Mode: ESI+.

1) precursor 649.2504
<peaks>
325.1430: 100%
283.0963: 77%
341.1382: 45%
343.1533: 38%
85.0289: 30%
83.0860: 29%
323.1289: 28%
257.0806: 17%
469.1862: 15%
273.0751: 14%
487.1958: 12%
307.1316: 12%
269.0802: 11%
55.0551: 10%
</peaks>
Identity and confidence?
Ion formula probably C32H41O14+. (p = 0.84). tR 5.1 min.
Annotated peaks: m/z 487.1958 C26H31O9+; m/z 469.1862 C26H29O8+; m/z 343.1533 C20H23O5+; m/z 341.1382 C20H21O5+; m/z 325.1430 C20H21O4+; m/z 323.1289 C20H19O4+; m/z 307.1316 C20H19O3+; m/z 283.0963 C17H15O4+; m/z 273.0751 C15H13O5+; m/z 269.0802 C16H13O4+; m/z 257.0806 C15H13O4+; m/z 85.0289 C4H5O2+; m/z 83.0860 C6H11+; m/z 55.0551 C4H7+

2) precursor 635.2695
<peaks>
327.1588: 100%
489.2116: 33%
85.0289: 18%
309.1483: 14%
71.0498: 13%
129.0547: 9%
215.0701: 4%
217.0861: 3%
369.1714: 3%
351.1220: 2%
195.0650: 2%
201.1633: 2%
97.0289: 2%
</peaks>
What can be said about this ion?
C32H43O13+; most likely C32H42O13 as [M+H]+. No structure assigned. (p = 0.86). tR 5.1 min.
Annotated peaks: m/z 489.2116 C26H33O9+; m/z 327.1588 C20H23O4+; m/z 309.1483 C20H21O3+; m/z 129.0547 C6H9O3+; m/z 85.0289 C4H5O2+; m/z 71.0498 C4H7O+

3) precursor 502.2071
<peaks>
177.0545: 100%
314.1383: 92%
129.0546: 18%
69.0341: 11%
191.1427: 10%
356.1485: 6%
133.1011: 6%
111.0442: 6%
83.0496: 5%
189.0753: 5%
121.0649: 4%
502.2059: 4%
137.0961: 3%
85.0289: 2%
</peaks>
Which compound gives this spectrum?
Candidate ion formulas, none certain: C26H32NO9+ (score 0.88, explains 100%). Under C26H32NO9+: peaks explained: 356.1485 C20H22NO5+, 314.1383 C18H20NO4+, 191.1427 C13H19O+, 189.0753 C8H13O5+, 177.0545 C10H9O3+, 133.1011 C10H13+, 129.0546 C6H9O3+, 121.0649 C8H9O+, 111.0442 C6H7O2+, 83.0496 C5H7O+, 69.0341 C4H5O+. tR 5.0 min.

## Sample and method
Source: Teucrium scorodonia
Instrument: Orbitrap Fusion
Study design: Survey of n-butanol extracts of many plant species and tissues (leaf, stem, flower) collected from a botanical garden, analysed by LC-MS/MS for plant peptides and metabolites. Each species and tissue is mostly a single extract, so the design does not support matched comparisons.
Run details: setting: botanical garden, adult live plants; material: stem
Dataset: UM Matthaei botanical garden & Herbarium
